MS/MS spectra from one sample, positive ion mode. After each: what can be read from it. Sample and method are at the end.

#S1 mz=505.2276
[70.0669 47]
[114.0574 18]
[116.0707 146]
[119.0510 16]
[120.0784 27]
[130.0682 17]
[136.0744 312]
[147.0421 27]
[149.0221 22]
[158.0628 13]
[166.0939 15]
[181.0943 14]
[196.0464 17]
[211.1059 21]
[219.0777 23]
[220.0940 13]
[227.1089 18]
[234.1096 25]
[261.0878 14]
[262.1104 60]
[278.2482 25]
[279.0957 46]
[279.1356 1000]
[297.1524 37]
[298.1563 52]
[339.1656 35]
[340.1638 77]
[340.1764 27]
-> Likely formula C24H32N4O8 ([M+H]+, ion C24H33N4O8+). Estimated probability 0.86. RT 117 s.
Assigned peaks: 340.1638: C19H22N3O3+; 298.1563: C17H20N3O2+; 279.1356: C14H19N2O4+; 136.0744: C6H8N4+•; 116.0707: C5H10NO2+

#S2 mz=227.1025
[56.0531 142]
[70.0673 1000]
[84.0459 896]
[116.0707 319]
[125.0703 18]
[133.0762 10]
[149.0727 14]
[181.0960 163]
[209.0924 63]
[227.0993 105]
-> Ion formula probably C10H15N2O4+. Another ion of the same compound would help confirm this. Much of the strong signal is not assigned to this ion. RT 118 s.

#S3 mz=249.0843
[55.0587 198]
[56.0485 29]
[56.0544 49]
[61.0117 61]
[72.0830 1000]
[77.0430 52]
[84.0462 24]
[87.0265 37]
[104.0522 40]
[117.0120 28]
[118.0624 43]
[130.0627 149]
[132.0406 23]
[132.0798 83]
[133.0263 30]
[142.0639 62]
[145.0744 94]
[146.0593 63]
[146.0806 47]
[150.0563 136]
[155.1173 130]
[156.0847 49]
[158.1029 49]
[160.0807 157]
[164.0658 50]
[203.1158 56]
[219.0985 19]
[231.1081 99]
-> Ion formula probably C10H14N2NaO4+. Much of the strong signal is not assigned to this ion. RT 119 s.

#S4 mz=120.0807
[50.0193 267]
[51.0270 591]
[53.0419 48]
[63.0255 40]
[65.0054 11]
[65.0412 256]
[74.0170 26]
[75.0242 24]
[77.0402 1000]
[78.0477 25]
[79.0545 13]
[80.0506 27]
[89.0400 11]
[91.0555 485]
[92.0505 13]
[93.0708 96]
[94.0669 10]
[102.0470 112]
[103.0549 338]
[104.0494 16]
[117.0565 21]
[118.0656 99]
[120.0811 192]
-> The ion is C8H10N+. Another ion of the same compound would help confirm this. Much of the strong signal is not assigned to this ion. RT 120 s.

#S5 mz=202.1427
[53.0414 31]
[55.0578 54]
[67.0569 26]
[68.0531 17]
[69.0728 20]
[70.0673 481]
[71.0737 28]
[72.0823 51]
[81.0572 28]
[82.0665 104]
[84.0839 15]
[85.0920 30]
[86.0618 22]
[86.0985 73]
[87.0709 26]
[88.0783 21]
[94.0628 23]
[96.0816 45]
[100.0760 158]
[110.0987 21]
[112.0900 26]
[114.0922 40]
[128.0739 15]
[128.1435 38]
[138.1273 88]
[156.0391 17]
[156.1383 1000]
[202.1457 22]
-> Likely formula C10H19NO3 ([M+H]+, ion C10H20NO3+). Class: Carboxylic acids and derivatives. This scan alone may not settle the call. Estimated probability 0.91. RT 120 s.
Candidates for C10H19NO3 [M+H]+, with the chance of each: 0.15 CC(=O)C(C)NC(CC(C)C)C(=O)O (in silico); 0.06 4-methyl-2-(2-oxobutylamino)pentanoic acid, CCC(=O)CNC(CC(C)C)C(=O)O; 0.79 something else
Assigned peaks: 202.1457: C10H20NO3+ precursor; 156.1383: C9H18NO+; 138.1273: C9H16N+; 114.0922: C6H12NO+; 100.0760: C5H10NO+; 96.0816: C6H10N+

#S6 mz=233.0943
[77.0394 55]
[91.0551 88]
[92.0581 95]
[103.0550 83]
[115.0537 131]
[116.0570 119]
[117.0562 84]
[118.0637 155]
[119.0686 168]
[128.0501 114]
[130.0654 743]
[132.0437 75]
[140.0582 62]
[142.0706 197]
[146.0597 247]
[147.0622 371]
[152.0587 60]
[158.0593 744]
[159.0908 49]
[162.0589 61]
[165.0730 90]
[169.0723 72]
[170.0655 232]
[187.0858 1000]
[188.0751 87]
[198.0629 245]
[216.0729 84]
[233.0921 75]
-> By mass alone: 128.0501 C9H6N+, 103.0550 C8H7+, 91.0551 C7H7+, 77.0394 C6H5+. RT 120 s.

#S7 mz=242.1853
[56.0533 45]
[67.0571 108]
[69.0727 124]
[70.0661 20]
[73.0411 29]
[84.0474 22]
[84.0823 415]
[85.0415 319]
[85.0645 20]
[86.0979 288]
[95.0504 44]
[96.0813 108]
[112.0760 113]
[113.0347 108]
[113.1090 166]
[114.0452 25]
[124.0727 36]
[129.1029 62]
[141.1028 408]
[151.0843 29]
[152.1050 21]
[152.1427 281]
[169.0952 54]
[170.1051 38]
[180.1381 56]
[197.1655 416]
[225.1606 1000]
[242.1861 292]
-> Likely formula C12H23N3O2 ([M+H]+, ion C12H24N3O2+). Estimated probability 0.72. RT 120 s.
Candidates for C12H23N3O2 [M+H]+, with the chance of each: 0.40 3-(4-aminobutyl)-6-(2-methylpropyl)piperazine-2,5-dione, CC(C)CC1NC(=O)C(CCCCN)NC1=O; 0.10 3-(4-aminobutyl)-6-[(2S)-butan-2-yl]piperazine-2,5-dione, CCC(C)C1NC(=O)C(CCCCN)NC1=O (in silico); 0.50 something else
Assigned peaks: 242.1861: C12H24N3O2+ precursor; 225.1606: C12H21N2O2+; 197.1655: C11H21N2O+; 180.1381: C11H18NO+; 152.1427: C10H18N+; 141.1028: C7H13N2O+; 129.1029: C6H13N2O+; 113.0347: C4H5N2O2+; 112.0760: C6H10NO+; 96.0813: C6H10N+

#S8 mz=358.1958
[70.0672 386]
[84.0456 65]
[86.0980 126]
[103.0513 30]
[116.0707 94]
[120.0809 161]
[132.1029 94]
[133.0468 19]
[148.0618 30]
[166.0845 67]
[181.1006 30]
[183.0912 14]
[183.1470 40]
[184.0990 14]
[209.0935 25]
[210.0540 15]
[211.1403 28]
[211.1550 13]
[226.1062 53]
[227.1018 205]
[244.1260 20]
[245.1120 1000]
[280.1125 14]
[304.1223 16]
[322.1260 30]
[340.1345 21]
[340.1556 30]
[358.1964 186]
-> Tentatively Ile-Pro-Glu, CCC(C)C(N)C(=O)N1CCCC1C(=O)NC(CCC(=O)O)C(=O)O or a related isomer (C16H27N3O6, [M+H]+). Estimated probability 0.52. RT 120 s.
Candidates for C16H27N3O6 [M+H]+, with the chance of each: 0.12 Ile-Pro-Glu, CCC(C)C(N)C(=O)N1CCCC1C(=O)NC(CCC(=O)O)C(=O)O; 0.10 Leu-Pro-Glu, CC(C)CC(N)C(=O)N1CCCC1C(=O)NC(CCC(=O)O)C(=O)O; 0.78 something else
Assigned peaks: 358.1964: C16H28N3O6+ precursor; 245.1120: C10H17N2O5+; 227.1018: C10H15N2O4+; 226.1062: C11H16NO4+; 132.1029: C6H14NO2+; 120.0809: C8H10N+; 116.0707: C5H10NO2+; 84.0456: C4H6NO+

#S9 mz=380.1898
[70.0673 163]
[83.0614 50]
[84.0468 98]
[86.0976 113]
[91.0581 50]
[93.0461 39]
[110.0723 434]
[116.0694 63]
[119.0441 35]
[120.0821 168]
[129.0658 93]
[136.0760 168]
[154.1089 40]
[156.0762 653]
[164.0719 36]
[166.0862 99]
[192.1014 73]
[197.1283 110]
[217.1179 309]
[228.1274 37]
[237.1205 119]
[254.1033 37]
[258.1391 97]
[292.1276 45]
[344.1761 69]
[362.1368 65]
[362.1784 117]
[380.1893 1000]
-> Mass differences fit H2O to 362.1784. By mass alone: 86.0976 C5H12N+, 83.0614 C4H7N2+. RT 120 s.

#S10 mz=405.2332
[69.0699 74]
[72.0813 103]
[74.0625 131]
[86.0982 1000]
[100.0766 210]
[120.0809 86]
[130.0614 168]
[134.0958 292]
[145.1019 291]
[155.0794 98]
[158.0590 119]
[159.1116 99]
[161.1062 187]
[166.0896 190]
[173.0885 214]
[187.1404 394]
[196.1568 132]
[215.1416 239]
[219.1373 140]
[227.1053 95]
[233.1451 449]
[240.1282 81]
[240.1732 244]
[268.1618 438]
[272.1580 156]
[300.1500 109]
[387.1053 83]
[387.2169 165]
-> Ion formula probably C17H33N4O7+. This scan alone may not settle the call. RT 121 s.

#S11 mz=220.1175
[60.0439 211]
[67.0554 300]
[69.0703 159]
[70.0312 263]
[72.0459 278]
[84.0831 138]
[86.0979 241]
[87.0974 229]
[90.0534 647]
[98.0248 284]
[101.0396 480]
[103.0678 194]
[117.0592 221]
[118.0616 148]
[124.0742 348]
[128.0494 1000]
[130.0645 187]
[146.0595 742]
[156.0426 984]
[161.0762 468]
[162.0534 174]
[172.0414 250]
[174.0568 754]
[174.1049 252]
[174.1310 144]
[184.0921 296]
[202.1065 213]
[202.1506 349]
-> Mass differences fit H2O to 202.1065. By mass alone: 101.0396 C8H5+, 69.0703 C5H9+, 67.0554 C5H7+, 60.0439 C2H6NO+. RT 122 s.

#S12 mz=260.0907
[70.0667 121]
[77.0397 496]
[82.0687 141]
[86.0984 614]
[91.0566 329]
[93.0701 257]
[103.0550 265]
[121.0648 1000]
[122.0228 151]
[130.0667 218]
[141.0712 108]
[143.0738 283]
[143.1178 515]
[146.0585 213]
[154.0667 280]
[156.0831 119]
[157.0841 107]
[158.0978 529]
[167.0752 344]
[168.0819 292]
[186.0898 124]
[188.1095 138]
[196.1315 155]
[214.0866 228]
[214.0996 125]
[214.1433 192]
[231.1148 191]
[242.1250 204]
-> Likely formula C14H13NO4 ([M+H]+, ion C14H14NO4+). RT 122 s.

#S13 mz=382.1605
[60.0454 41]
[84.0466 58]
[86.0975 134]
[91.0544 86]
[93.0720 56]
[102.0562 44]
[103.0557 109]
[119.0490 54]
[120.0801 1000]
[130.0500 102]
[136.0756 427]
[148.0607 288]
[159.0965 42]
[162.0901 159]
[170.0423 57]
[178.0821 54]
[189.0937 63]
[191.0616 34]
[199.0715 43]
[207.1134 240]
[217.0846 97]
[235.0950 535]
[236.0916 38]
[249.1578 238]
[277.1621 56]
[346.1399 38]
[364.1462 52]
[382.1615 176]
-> Tentatively Phe-Ser-Glu, NC(Cc1ccccc1)C(=O)NC(CO)C(=O)NC(CCC(=O)O)C(=O)O or a related isomer (C17H23N3O7, [M+H]+). Class: Polypeptides. Estimated probability 0.52. RT 123 s.
Candidates for C17H23N3O7 [M+H]+, with the chance of each: 0.21 Phe-Ser-Glu, NC(Cc1ccccc1)C(=O)NC(CO)C(=O)NC(CCC(=O)O)C(=O)O; 0.79 something else
Assigned peaks: 382.1615: C17H24N3O7+ precursor; 207.1134: C11H15N2O2+; 199.0715: C8H11N2O4+; 178.0821: C5H12N3O4+; 162.0901: C10H12NO+; 148.0607: C5H10NO4+; 136.0756: C8H10NO+; 130.0500: C5H8NO3+; 120.0801: C8H10N+; 119.0490: C8H7O+; 91.0544: C7H7+; 86.0975: C5H12N+; 60.0454: C2H6NO+

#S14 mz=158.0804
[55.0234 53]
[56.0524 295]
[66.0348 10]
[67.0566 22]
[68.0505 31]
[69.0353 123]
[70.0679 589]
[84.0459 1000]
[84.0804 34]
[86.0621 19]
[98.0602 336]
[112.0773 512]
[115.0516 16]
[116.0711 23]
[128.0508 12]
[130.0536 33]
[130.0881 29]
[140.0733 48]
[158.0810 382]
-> The ion is C7H12NO3+. This scan alone may not settle the call. RT 124 s.

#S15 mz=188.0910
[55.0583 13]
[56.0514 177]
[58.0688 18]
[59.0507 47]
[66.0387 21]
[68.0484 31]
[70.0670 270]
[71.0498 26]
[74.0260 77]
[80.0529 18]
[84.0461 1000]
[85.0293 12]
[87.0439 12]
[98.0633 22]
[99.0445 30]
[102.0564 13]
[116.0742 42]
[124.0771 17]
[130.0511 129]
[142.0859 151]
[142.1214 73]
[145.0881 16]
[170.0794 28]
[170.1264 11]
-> Ion formula probably C8H14NO4+. This scan alone may not settle the call. Much of the strong signal is not assigned to this ion. RT 124 s.

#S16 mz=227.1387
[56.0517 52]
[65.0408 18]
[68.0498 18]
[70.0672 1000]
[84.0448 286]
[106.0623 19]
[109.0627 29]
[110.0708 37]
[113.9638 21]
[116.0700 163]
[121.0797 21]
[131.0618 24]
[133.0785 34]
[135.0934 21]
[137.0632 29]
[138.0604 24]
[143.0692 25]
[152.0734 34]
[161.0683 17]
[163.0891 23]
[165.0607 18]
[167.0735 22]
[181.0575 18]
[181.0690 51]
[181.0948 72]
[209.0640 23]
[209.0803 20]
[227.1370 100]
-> Ion formula probably C11H19N2O3+. Another ion of the same compound would help confirm this. Much of the strong signal is not assigned to this ion. RT 124 s.

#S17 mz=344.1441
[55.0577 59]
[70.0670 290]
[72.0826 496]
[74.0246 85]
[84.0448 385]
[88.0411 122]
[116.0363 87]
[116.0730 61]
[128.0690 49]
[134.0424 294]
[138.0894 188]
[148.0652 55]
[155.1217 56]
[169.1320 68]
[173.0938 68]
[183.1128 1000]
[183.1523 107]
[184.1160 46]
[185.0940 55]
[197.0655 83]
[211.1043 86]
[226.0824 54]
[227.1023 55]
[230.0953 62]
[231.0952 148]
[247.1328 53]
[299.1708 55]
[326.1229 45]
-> Ion formula probably C14H22N3O7+. RT 124 s.

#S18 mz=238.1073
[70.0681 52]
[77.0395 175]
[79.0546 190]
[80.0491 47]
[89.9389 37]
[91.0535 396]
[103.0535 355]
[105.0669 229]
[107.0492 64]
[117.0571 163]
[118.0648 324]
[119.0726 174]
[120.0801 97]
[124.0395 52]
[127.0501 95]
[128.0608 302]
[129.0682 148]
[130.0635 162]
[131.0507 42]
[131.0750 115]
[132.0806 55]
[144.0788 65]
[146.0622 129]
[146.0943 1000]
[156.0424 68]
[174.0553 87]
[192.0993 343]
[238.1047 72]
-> The ion is C12H16NO4+. RT 125 s.

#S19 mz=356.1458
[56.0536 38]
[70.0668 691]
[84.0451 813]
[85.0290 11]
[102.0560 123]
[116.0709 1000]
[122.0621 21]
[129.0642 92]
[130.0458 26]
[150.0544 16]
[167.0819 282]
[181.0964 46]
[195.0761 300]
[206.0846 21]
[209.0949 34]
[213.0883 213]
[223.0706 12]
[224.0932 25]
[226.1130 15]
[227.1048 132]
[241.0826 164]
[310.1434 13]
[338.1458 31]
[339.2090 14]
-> Likely formula C15H21N3O7 ([M+H]+, ion C15H22N3O7+). Estimated probability 0.71. RT 125 s.
Candidates, with the chance of each: 0.18 Glu-Glu-Pro, NC(CCC(=O)O)C(=O)NC(CCC(=O)O)C(=O)N1CCCC1C(=O)O as [M+H-H2O]+; 0.13 O=C(O)CCC(NC(=O)C1CCC(=O)N1)C(=O)N1CCCC1C(=O)O as [M+H]+ (in silico); 0.69 something else
Assigned peaks: 241.0826: C10H13N2O5+; 227.1048: C13H13N3O+•; 213.0883: C9H13N2O4+; 195.0761: C9H11N2O3+; 181.0964: C9H13N2O2+; 167.0819: C8H11N2O2+; 116.0709: C5H10NO2+; 102.0560: C4H8NO2+; 84.0451: C4H6NO+

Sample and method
Source given for the study: vinegar
Mass spectrometer: Agilent 5977B,  TripleTOF5600
Sample metadata: material: commercial vinegar
Dataset: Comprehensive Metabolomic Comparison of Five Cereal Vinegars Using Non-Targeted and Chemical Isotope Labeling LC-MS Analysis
Keywords: GC-MS, LC-MS
MassIVE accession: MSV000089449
